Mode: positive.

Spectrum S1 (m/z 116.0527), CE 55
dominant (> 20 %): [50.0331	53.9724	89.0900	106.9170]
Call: Best ion formula, uncertain: C5H10NS+. Some main peaks are unassigned, so the spectrum may be mixed. The spectrum may be mixed. Retention 20.1 min.

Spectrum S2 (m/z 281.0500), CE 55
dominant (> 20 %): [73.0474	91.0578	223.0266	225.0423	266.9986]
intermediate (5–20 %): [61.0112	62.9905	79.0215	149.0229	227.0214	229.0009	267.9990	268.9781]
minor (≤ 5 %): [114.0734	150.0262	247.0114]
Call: Reads as siloxane background ion. Retention 20.1 min.

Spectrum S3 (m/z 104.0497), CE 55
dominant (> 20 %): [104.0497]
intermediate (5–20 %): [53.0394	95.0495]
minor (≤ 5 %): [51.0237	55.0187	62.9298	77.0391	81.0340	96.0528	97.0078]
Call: The ion is C7H6N+. Retention 20.2 min.

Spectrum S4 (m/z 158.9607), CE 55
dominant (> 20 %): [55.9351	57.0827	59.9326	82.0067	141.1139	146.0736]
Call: Reads as inorganic or metal-containing ion. A better scan would help confirm this. Retention 20.2 min.

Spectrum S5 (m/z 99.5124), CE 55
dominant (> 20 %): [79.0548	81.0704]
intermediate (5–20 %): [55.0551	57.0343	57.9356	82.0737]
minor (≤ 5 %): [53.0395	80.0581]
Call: Formula: undetermined. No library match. Retention 20.2 min.

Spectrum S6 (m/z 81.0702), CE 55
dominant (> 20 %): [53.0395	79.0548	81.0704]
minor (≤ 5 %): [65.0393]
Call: Mass differences fit C2H4 to 53.0395. Small ions: 79.0548 C6H7+. Formula: undetermined. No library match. Retention 20.3 min.

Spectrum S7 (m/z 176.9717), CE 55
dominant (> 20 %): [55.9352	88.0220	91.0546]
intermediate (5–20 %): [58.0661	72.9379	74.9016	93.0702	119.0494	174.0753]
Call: Formula: undetermined. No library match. Retention 20.3 min.

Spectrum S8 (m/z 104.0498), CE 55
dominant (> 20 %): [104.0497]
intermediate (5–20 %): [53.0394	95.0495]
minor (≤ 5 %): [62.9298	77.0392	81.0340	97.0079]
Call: The ion is C7H6N+. Retention 20.3 min.

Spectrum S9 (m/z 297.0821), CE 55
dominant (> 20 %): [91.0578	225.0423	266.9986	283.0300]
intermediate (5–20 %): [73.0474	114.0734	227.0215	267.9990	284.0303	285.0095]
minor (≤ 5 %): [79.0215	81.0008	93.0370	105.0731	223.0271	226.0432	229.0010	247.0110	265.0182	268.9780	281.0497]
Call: Reads as siloxane background ion. Retention 20.4 min.

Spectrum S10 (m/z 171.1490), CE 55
dominant (> 20 %): [55.0551 [C4H7+]	72.0451 [C3H6NO+ (C6H13N lost)]	83.0860 [C6H11+ (C3H8N2O lost)]	89.0714 [C3H9N2O+ (C6H10 lost)]	171.1487 [C9H19N2O+ precursor]]
intermediate (5–20 %): [55.9352	69.0706 [C5H9+]	125.9611	148.9769]
minor (≤ 5 %): [90.0742	90.9476	107.9506	108.9589	113.9632	130.9664	156.0934]
Call: Ion C9H19N2O+, likely [M+H]+ of C9H18N2O; structure open. Retention 20.4 min.
Candidates for C9H18N2O [M+H]+, with the chance of each: 3-Cyclohexyl-1,1-dimethylurea, CN(C)C(=O)NC1CCCCC1, p=27%; not listed, p=73%

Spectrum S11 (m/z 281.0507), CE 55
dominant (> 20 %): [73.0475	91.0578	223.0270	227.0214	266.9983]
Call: Reads as siloxane background ion. Retention 20.4 min.

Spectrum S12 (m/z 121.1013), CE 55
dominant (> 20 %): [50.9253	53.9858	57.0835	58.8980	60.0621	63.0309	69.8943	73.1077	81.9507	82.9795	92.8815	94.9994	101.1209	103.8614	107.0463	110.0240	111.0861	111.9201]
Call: The ion is C9H13+. A better scan would help confirm this. Some main peaks are unassigned, so the spectrum may be mixed. Retention 20.4 min.

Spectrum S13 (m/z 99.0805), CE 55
dominant (> 20 %): [79.0548	81.0705 [C6H9+ (H2O lost)]]
intermediate (5–20 %): [55.0551 [C4H7+ (C2H4O lost)]	82.0738	99.0808 [C6H11O+ precursor]]
minor (≤ 5 %): [53.0395	57.0343	57.9357]
Call: Ion C6H11O+, likely [M+H]+ of C6H10O; structure open. Retention 20.4 min.
Candidates for C6H10O [M+H]+, with the chance of each: Cyclohexanone, O=C1CCCCC1, p=25%; 3-methylcyclopentanone, CC1CCC(=O)C1, p=8%; 4-hexen-3-one, CC=CC(=O)CC, p=7%; not listed, p=60%

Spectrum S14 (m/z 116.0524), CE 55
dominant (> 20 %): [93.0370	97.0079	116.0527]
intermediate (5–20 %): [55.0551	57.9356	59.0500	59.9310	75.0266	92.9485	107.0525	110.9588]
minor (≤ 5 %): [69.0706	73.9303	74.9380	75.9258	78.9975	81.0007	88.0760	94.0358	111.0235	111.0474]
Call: Best ion formula, uncertain: C5H10NS+. Some main peaks are unassigned, so the spectrum may be mixed. Retention 20.5 min.

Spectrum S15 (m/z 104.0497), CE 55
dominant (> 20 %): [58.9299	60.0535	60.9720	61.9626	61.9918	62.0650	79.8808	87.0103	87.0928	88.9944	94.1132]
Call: The ion is C7H6N+. A better scan would help confirm this. Some main peaks are unassigned, so the spectrum may be mixed. Retention 20.5 min.

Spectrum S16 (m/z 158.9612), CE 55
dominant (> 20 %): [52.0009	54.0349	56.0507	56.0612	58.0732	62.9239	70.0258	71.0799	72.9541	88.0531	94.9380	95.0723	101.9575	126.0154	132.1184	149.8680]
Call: Reads as inorganic or metal-containing ion. A better scan would help confirm this. Retention 20.5 min.

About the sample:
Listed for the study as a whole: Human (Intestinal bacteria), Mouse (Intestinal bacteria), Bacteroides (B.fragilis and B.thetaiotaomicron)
Instrument: Thermo Q-Exactive HF
Preparation in this study: Microbial cells quenched; polyamines Fmoc-derivatized and run on C18 LC-HRMS (positive); polar extracts (MTBE/water) run on ZIC-pHILIC, Q-Exactive HF, 24 h 13C-inulin incubation.
Study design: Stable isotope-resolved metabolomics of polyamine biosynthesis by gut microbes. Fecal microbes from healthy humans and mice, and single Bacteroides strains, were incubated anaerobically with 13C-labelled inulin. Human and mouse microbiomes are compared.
Time: 24 h
Material: culture medium supernatant
Method: Fmoc-derivatization-LC-HRMS
Treatment: 13C-labelled inulin tracer
Study: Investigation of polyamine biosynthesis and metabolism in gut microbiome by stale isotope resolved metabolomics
